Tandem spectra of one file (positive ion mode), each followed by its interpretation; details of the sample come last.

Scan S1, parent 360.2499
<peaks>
81.0701   74 <C6H9+>
95.0857   137 <C7H11+>
99.0806   67 <C6H11O+>
112.1123   89 <C7H14N+>
116.1071   999 <C6H14NO+>
130.1228   347 <C7H16NO+>
137.0962   123 <C9H13O+>
154.1228   350 <C9H16NO+>
171.1494   384 <C9H19N2O+>
172.1335   248 <C9H18NO2+>
189.1598   96 <C9H21N2O2+>
239.0276   185
241.0429   170
245.1494   84 <C11H21N2O4+>
267.0228   52
285.0324   50
342.0547   135
342.2395   94 <C17H32N3O4+ (loss of H2O)>
</peaks>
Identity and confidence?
C17H34N3O5+; most likely C17H33N3O5 as [M+H]+. No structure assigned. Likely class: Carboxylic acids and derivatives. Observed at 2.9 min.

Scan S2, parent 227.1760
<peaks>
86.0966   999 <C5H12N+>
90.9767   108
98.0964   35
114.0914   140 <C6H12NO+>
154.1592   324 <C10H20N+ (loss of C2H3NO2)>
163.0029   38
182.1541   241 <C11H20NO+ (loss of CH3NO)>
199.1806   229 <C11H23N2O+ (loss of CO)>
227.1756   632 <C12H23N2O2+ (precursor)>
</peaks>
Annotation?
Tentatively Cyclo(L-leucyl-leucyl), CC(C)CC1NC(=O)C(CC(C)C)NC1=O or a related isomer (C12H22N2O2, [M+H]+). Likely class: Carboxylic acids and derivatives. Observed at 2.9 min.
Ranked candidates for C12H22N2O2 [M+H]+: Cyclo(L-leucyl-leucyl), CC(C)CC1NC(=O)C(CC(C)C)NC1=O, p=50% | Cyclo-(Leu-Ile), CCC(C)C1N=C(O)C(CC(C)C)N=C1O, p=4% | none of these, p=46%

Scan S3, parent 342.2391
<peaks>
87.0554   44 <C3H7N2O+>
95.0858   156 <C7H11+>
99.0807   33
109.1013   65 <C8H13+>
112.1122   293 <C7H14N+>
119.0860   43 <C9H11+>
130.1227   83 <C7H16NO+>
137.0961   360 <C9H13O+>
154.1228   999 <C9H16NO+>
171.1493   932 <C9H19N2O+>
219.9375   38
227.1401   41 <C11H19N2O3+>
234.2788   36
275.8777   34
</peaks>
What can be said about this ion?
C17H32N3O4+; most likely C17H31N3O4 as [M+H]+. No structure assigned. Observed at 2.9 min.

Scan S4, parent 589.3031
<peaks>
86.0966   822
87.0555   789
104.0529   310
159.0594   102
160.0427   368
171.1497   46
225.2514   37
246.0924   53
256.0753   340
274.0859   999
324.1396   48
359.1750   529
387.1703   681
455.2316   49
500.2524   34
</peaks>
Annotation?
By mass alone: 87.0555 C3H7N2O+, 86.0966 C5H12N+. Often a marker: 86.0966 (leucine or isoleucine immonium); isomers are possible. Observed at 3.0 min.

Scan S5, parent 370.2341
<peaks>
95.0857   47 <C7H11+>
109.1013   35
112.1123   33
137.0962   90 <C9H13O+>
154.1228   999 <C9H16NO+>
196.1334   125 <C11H18NO2+>
213.1600   234 <C11H21N2O2+>
269.1498   154 <C13H21N2O4+>
311.1966   53 <C16H27N2O4+ (loss of C2H5NO)>
370.2335   91 <C18H32N3O5+ (precursor)>
</peaks>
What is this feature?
Tentative composition C18H32N3O5+. Observed at 3.0 min.

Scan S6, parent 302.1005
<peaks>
86.0967   47 <C5H12N+>
118.0652   70 <C8H8N+>
120.0809   154 <C8H10N+>
178.0863   53 <C10H12NO2+>
188.0708   80 <C11H10NO2+>
216.1387   42
242.0790   999 <C12H13NNaO3+ (loss of C2H4O2)>
261.1601   244
302.1001   282 <C14H17NNaO5+ (precursor)>
</peaks>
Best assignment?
C14H17NNaO5+; most likely C14H17NO5 as [M+Na]+. No structure assigned. Observed at 3.0 min.
Ranked candidates for C14H17NO5 [M+Na]+: methyl (2R,3S)-2-acetamido-3-acetyloxy-3-phenylpropanoate, COC(=O)C(NC(C)=O)C(OC(C)=O)c1ccccc1, p=41% | methyl (2R,3S)-3-acetamido-2-acetyloxy-3-phenylpropanoate, COC(=O)C(OC(C)=O)C(NC(C)=O)c1ccccc1, p=6% | dimethyl (2R,3S)-2-acetamido-3-phenylbutanedioate, COC(=O)C(NC(C)=O)C(C(=O)OC)c1ccccc1, p=3% | methyl 3-(2-acetamidophenyl)-3-acetyloxypropanoate, COC(=O)CC(OC(C)=O)c1ccccc1NC(C)=O, p=3% | none of these, p=47%

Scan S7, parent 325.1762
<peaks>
118.0652   552 <C8H8N+>
146.0600   74 <C9H8NO+>
160.0757   47 <C10H10NO+>
164.0708   59 <C9H10NO2+>
178.0865   449 <C10H12NO2+>
188.0708   999
220.0972   727 <C12H14NO3+>
</peaks>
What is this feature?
Tentative composition C16H25N2O5+. Observed at 3.0 min.
Ranked candidates for C16H21NO5 [M+NH4]+: CCCC(=O)OC(c1ccccc1)C(NC(C)=O)C(=O)OC (in silico), p=10% | none of these, p=90%

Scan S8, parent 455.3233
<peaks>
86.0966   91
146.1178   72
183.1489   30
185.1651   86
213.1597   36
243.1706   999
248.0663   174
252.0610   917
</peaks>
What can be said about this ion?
C23H43N4O5+; most likely C23H42N4O5 as [M+H]+. No structure assigned. Observed at 3.1 min.

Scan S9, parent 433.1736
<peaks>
226.0844   34
230.0791   999 <C11H13NNaO3+>
372.1575   181 <C22H23NNaO3+ (loss of CH3NO2)>
388.1523   459 <C22H23NNaO4+ (loss of CH3NO)>
416.1477   34
433.1738   974 <C23H26N2NaO5+ (precursor)>
</peaks>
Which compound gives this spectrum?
C23H26N2NaO5+; most likely C23H26N2O5 as [M+Na]+. No structure assigned. Likely class: Carboxylic acids and derivatives. Observed at 3.1 min.
Ranked candidates for C23H26N2O5 [M+Na]+: Quinaprilat, CC(NC(CCc1ccccc1)C(=O)O)C(=O)N1Cc2ccccc2CC1C(=O)O, p=14% | none of these, p=86%

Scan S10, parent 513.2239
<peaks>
117.0699   316 <C9H9+>
118.0652   819 <C8H8N+>
120.0809   137 <C8H10N+>
141.0699   147 <C11H9+>
146.0604   106 <C9H8NO+>
156.0810   539 <C11H10N+>
158.0966   667 <C11H12N+>
159.0804   104 <C11H11O+>
160.0761   137 <C10H10NO+>
164.0707   206 <C9H10NO2+>
174.0914   183 <C11H12NO+>
185.0600   161 <C12H9O2+>
188.0708   999 <C11H10NO2+>
202.0864   723 <C12H12NO2+>
203.0704   782 <C12H11O3+>
206.0814   423 <C11H12NO3+>
407.1602   345 <C23H23N2O5+>
425.1712   179 <C23H25N2O6+ (loss of C4H8O2)>
</peaks>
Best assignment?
Tentative composition C27H33N2O8+. Observed at 3.2 min.

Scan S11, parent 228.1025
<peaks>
84.9599   34
128.9512   38
138.8245   25
146.9607   46
154.0511   28
163.9404   131
165.0704   77 <C13H9+ (loss of CH5NO2)>
180.0805   28
181.9510   71
182.0966   753 <C13H12N+ (loss of CH2O2)>
186.9562   39
193.1221   34
228.1022   999 <C14H14NO2+ (precursor)>
</peaks>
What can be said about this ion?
C14H14NO2+; most likely C14H13NO2 as [M+H]+. No structure assigned. Likely class: Benzene and substituted derivatives. Observed at 3.2 min.

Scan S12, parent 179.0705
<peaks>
93.0701   39 <C7H9+ (loss of C3H2O3)>
105.0701   74 <C8H9+ (loss of C2H2O3)>
120.0526   38
128.9510   53
133.0648   69 <C9H9O+ (loss of CH2O2)>
146.9614   51
151.0392   328 <C8H7O3+ (loss of C2H4)>
155.9751   77
161.0603   35 <C10H9O2+ (loss of H2O)>
161.1338   22
176.8382   26
179.0707   999 <C10H11O3+ (precursor)>
</peaks>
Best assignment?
C10H11O3+; most likely C10H10O3 as [M+H]+. No structure assigned. Observed at 3.3 min.

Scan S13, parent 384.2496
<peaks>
95.0856   65 <C7H11+>
109.1012   36
112.1121   34
137.0961   80 <C9H13O+>
154.1228   999 <C9H16NO+>
196.1335   98 <C11H18NO2+>
210.1125   37
213.1599   203 <C11H21N2O2+>
269.1495   145 <C13H21N2O4+>
325.2127   40 <C17H29N2O4+ (loss of C2H5NO)>
384.2488   64 <C19H34N3O5+ (precursor)>
</peaks>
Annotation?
C19H34N3O5+; most likely C19H33N3O5 as [M+H]+. No structure assigned. Likely class: Carboxylic acids and derivatives. Observed at 3.3 min.

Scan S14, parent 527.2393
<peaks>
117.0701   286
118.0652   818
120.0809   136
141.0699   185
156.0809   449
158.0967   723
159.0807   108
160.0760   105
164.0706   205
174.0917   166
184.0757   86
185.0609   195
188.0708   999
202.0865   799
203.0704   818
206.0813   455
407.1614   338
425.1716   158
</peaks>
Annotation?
Tentative formulas, best first: C28H35N2O8+ 0.40. By mass alone: 158.0967 C11H12N+, 156.0809 C11H10N+, 141.0699 C11H9+, 120.0809 C8H10N+, 118.0652 C8H8N+, 117.0701 C9H9+. Observed at 3.4 min.

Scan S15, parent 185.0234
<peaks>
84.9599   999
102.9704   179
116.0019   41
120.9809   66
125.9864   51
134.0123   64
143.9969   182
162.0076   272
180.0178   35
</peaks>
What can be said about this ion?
Likely calcium adduct ion: CaC5H9N2O3+. Observed at 3.4 min.

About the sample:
Organism or sample type: Bacillus subtilis
Acquired on: Q Exactive
Study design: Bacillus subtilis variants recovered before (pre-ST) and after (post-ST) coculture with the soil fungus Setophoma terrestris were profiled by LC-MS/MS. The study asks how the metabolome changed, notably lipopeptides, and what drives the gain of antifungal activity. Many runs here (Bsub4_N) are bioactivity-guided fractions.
Project: Bacillus-Fungus interaction IV
